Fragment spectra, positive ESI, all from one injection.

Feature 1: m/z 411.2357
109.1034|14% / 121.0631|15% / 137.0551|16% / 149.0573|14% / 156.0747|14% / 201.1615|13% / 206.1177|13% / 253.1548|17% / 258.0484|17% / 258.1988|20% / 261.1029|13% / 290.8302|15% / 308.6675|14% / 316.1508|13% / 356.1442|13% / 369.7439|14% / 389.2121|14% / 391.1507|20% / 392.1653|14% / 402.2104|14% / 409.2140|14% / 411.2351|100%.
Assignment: Composition C20H36NaO7+; not identified further. This ion alone may not settle the call. Much of the strong signal is not assigned to this ion. RT 5.5 min.

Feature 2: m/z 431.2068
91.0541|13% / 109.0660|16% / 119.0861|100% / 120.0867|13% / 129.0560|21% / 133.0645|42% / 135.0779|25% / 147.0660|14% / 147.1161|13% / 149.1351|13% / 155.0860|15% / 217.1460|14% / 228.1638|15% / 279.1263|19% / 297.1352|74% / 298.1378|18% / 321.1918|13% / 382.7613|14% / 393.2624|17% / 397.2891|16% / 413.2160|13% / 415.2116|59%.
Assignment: Best ion formula, uncertain: C24H31O7+. RT 5.2 min.

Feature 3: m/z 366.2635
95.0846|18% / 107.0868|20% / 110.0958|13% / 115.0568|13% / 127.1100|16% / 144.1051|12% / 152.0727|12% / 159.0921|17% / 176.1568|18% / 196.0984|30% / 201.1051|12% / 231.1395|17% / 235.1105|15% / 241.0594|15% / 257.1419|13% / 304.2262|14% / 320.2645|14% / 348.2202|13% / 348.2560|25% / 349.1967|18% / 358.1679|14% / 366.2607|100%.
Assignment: Best ion formula, uncertain: C21H36NO4+. RT 5.5 min.

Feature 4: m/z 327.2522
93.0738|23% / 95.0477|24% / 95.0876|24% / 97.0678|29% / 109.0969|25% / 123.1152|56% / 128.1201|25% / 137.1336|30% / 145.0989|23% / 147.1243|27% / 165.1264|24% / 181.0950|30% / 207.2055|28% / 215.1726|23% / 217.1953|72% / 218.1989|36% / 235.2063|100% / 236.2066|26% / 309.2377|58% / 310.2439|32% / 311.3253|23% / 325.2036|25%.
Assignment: Best ion formula, uncertain: C19H35O4+. Much of the strong signal is not assigned to this ion. RT 5.4 min.

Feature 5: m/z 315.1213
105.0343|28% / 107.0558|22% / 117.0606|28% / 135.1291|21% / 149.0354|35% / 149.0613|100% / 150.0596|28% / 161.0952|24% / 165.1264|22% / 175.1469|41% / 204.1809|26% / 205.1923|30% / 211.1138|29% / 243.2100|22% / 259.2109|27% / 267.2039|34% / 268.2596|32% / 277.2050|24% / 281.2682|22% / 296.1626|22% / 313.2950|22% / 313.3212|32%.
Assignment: Best ion formula, uncertain: C18H19O5+. A better scan would help confirm this. Much of the strong signal is not assigned to this ion. RT 5.5 min.

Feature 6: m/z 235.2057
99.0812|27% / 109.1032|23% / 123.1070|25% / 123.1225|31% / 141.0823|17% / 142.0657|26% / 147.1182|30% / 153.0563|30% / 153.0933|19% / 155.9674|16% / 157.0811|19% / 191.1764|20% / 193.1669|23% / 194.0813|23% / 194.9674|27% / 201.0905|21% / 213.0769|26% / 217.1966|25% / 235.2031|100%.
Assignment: Best ion formula, uncertain: C16H27O+. A better scan would help confirm this. Much of the strong signal is not assigned to this ion. RT 5.7 min.

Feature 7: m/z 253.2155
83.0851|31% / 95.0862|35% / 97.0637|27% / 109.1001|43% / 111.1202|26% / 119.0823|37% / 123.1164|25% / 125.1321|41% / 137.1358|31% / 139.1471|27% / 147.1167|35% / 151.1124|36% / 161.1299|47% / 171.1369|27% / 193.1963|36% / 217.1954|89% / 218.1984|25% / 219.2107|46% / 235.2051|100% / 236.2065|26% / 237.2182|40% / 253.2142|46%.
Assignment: Best ion formula, uncertain: C16H29O2+. RT 5.8 min.
Peak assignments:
- m/z 253.2142 precursor
- m/z 235.2051 C16H27O+ loss of H2O
- m/z 217.1954 C16H25+ loss of 2 H2O
- m/z 193.1963 C14H25+ loss of C2H4O2
- m/z 171.1369 C10H19O2+ loss of C6H10
- m/z 151.1124 C10H15O+
- m/z 139.1471 C10H19+
- m/z 125.1321 C9H17+
- m/z 123.1164 C9H15+
- m/z 109.1001 C8H13+
- m/z 97.0637 C6H9O+
- m/z 95.0862 C7H11+
- m/z 83.0851 C6H11+

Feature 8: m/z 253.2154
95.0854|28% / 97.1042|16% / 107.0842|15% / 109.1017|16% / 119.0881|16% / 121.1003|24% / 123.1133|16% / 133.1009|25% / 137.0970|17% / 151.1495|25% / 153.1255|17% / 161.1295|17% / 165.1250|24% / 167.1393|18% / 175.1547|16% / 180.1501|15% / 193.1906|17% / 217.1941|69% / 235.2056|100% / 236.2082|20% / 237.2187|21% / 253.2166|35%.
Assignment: Best ion formula, uncertain: C16H29O2+. RT 5.8 min.
Peak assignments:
- m/z 253.2166 precursor
- m/z 235.2056 C16H27O+ loss of H2O
- m/z 217.1941 C16H25+ loss of 2 H2O
- m/z 151.1495 C11H19+
- m/z 137.0970 C9H13O+
- m/z 133.1009 C10H13+
- m/z 121.1003 C9H13+
- m/z 109.1017 C8H13+
- m/z 107.0842 C8H11+
- m/z 95.0854 C7H11+

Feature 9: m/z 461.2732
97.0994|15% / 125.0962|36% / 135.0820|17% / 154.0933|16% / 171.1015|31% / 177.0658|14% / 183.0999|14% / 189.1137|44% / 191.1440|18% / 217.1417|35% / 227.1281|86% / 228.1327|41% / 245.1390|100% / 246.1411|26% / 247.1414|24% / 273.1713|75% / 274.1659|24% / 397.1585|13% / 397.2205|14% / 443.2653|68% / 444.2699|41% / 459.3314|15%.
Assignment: Best ion formula, uncertain: C23H41O9+. RT 5.1 min.
Peak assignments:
- m/z 443.2653 C23H39O8+ loss of H2O
- m/z 397.2205 C21H33O7+ loss of C2H8O2
- m/z 273.1713 C14H25O5+
- m/z 245.1390 C12H21O5+
- m/z 227.1281 C12H19O4+
- m/z 217.1417 C11H21O4+
- m/z 191.1440 C13H19O+
- m/z 189.1137 C9H17O4+
- m/z 183.0999 C10H15O3+
- m/z 171.1015 C9H15O3+
- m/z 135.0820 C9H11O+
- m/z 125.0962 C8H13O+
- m/z 97.0994 C7H13+

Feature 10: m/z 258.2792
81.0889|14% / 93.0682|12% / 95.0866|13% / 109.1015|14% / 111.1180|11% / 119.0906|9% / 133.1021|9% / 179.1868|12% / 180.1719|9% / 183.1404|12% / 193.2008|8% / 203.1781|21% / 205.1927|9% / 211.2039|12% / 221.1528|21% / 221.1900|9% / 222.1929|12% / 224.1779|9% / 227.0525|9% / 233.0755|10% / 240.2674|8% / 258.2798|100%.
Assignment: Best ion formula, uncertain: C16H36NO+. A better scan would help confirm this. RT 5.6 min.

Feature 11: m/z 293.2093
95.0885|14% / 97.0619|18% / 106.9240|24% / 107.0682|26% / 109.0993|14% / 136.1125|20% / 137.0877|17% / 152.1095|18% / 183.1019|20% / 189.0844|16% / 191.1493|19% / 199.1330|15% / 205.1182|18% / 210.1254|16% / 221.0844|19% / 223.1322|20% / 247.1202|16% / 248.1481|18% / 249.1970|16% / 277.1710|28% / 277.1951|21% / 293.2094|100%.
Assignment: Best ion formula, uncertain: C18H29O3+. A better scan would help confirm this. Much of the strong signal is not assigned to this ion. RT 5.6 min.

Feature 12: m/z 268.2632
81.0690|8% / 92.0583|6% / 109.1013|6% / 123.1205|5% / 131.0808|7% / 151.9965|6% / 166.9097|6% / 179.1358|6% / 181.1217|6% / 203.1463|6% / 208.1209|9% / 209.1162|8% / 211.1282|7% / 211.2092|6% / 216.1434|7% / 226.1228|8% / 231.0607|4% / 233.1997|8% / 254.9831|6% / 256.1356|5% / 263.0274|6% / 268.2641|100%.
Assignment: Best ion formula, uncertain: C17H34NO+. A better scan would help confirm this. RT 5.3 min.

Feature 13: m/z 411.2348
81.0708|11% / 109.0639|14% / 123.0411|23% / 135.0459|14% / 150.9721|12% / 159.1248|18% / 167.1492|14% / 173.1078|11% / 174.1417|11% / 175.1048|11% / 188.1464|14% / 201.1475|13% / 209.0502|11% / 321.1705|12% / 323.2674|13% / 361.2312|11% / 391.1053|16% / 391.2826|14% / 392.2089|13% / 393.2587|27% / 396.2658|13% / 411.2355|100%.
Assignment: Composition C20H36NaO7+; not identified further. This ion alone may not settle the call. RT 5.5 min.

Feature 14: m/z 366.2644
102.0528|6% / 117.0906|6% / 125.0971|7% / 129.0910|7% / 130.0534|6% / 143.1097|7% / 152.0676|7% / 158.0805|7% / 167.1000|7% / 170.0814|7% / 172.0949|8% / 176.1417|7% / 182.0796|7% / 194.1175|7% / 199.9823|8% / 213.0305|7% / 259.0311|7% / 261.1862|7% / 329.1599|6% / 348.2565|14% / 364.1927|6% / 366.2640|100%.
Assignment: Best ion formula, uncertain: C21H36NO4+. RT 5.6 min.
Peak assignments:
- m/z 366.2640 precursor
- m/z 348.2565 C21H34NO3+ loss of H2O
- m/z 261.1862 C17H25O2+
- m/z 194.1175 C11H16NO2+
- m/z 182.0796 C9H12NO3+
- m/z 176.1417 C12H18N+
- m/z 172.0949 C8H14NO3+
- m/z 170.0814 C8H12NO3+
- m/z 158.0805 C7H12NO3+
- m/z 129.0910 C7H13O2+
- m/z 125.0971 C8H13O+
- m/z 117.0906 C6H13O2+

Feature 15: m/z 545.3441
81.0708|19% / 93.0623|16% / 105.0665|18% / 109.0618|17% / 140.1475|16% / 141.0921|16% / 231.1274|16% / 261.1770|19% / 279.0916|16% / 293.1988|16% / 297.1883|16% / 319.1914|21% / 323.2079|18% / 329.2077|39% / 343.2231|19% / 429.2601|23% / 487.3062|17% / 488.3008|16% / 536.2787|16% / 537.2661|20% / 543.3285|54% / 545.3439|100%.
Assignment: By mass alone: 81.0708 C6H9+. RT 5.6 min.

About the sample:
Organism or sample type: Homo sapiens
Instrument: maXis
Study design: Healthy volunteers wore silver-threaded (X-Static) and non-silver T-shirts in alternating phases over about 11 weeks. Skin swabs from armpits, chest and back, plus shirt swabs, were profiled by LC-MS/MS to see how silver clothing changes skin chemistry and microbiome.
Material: skin swab, upper back
Clinical group: healthy
Time: Week 9
Method: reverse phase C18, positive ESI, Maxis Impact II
Project: Lululemon clothes study
Keywords: clothes, beauty
